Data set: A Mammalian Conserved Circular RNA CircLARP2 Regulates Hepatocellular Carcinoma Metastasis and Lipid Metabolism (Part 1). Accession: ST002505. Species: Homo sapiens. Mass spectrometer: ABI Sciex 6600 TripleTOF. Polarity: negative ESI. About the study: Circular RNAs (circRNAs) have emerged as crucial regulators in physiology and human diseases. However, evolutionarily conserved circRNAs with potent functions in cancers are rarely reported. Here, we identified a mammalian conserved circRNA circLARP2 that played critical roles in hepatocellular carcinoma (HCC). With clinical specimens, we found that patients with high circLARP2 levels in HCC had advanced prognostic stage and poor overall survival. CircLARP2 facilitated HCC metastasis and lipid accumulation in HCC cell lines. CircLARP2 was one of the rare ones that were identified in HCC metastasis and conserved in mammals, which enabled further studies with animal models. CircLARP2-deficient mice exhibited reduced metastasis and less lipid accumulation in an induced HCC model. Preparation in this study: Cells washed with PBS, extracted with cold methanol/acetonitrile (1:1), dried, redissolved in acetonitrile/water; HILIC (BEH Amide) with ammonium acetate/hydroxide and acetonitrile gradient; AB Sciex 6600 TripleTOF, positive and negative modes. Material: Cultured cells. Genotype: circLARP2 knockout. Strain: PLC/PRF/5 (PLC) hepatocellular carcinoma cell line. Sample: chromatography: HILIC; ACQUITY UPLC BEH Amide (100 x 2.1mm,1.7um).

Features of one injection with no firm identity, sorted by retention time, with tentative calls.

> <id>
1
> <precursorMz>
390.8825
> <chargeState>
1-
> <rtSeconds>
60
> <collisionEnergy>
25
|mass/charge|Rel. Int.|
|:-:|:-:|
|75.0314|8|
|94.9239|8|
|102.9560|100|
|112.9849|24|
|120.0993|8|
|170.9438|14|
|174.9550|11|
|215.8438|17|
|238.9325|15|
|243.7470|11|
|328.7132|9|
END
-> Reads as inorganic or metal-containing ion.

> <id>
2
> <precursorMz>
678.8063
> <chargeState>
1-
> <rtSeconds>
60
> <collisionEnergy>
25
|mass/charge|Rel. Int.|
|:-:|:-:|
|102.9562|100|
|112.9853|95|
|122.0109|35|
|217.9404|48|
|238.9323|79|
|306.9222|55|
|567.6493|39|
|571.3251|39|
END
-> Reads as inorganic or metal-containing ion.

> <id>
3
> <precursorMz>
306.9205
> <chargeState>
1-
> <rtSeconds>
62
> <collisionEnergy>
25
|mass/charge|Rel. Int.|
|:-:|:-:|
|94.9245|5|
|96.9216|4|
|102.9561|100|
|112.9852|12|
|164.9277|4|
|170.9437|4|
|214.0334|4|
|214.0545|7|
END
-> Reads as inorganic or metal-containing ion.

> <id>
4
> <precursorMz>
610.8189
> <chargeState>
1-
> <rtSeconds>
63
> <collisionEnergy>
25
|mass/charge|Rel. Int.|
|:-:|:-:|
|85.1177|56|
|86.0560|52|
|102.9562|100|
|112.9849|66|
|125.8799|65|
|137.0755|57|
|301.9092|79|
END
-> Reads as inorganic or metal-containing ion.

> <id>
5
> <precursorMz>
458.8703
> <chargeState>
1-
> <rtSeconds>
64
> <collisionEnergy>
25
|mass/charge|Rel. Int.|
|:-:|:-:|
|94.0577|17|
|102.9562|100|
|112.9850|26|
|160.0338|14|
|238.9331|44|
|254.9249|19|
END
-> Reads as inorganic or metal-containing ion.

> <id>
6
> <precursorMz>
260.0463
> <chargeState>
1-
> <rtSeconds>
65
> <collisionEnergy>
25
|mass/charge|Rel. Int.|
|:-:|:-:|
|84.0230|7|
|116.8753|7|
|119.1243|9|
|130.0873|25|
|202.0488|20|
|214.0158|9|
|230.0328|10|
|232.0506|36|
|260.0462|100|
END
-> Precursor loses CO to 232.0506.

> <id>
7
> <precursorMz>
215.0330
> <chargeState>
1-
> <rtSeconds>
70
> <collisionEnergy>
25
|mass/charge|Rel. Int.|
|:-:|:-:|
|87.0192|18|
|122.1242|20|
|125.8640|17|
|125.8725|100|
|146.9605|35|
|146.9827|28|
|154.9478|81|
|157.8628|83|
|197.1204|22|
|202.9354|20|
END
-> Reads as inorganic or metal-containing ion.

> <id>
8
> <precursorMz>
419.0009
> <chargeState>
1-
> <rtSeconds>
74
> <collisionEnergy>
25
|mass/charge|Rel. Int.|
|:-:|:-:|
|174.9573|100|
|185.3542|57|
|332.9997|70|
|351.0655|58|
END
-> Reads as inorganic or metal-containing ion. A better scan would help confirm this.

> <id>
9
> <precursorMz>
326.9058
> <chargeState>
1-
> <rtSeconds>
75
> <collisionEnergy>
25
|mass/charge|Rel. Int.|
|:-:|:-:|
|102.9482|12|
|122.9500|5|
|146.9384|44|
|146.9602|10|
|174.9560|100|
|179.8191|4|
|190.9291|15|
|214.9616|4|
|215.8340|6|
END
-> Reads as inorganic or metal-containing ion.

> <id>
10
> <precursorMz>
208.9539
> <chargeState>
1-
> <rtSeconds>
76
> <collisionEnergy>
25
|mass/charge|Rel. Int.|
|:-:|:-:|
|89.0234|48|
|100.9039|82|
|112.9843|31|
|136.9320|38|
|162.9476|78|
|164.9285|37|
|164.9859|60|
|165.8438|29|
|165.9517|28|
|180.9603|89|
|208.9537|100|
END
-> Reads as inorganic or metal-containing ion.

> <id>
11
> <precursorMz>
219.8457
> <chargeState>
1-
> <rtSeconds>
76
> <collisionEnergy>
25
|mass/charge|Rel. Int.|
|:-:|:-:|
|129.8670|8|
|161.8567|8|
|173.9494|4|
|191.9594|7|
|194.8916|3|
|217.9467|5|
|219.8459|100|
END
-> Reads as inorganic or metal-containing ion.

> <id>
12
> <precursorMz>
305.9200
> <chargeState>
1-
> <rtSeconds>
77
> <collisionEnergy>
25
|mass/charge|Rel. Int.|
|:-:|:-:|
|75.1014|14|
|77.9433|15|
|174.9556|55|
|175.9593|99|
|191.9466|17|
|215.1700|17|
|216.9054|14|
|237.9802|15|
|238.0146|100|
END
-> Reads as inorganic or metal-containing ion.

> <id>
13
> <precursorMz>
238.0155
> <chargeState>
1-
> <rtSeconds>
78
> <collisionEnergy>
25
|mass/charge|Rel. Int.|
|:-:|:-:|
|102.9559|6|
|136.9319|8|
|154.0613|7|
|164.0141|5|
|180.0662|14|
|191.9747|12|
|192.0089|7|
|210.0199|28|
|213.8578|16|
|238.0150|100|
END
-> Precursor loses CO to 210.0199, CH2O2 to 192.0089, C2H2O3 to 164.0141.

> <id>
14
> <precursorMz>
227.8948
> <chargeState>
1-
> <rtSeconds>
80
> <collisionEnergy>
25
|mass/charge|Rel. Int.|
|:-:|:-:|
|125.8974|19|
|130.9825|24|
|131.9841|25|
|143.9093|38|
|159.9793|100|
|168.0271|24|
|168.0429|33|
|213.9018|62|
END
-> Reads as inorganic or metal-containing ion.

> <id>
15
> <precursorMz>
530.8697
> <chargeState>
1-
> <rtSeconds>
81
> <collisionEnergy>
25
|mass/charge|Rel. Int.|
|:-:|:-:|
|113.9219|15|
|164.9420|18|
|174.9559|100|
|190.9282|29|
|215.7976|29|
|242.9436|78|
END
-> Reads as inorganic or metal-containing ion.

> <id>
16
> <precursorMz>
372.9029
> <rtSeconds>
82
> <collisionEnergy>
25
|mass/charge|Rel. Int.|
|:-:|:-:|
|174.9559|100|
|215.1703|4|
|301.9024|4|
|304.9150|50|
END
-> Reads as inorganic or metal-containing ion. A better scan would help confirm this.
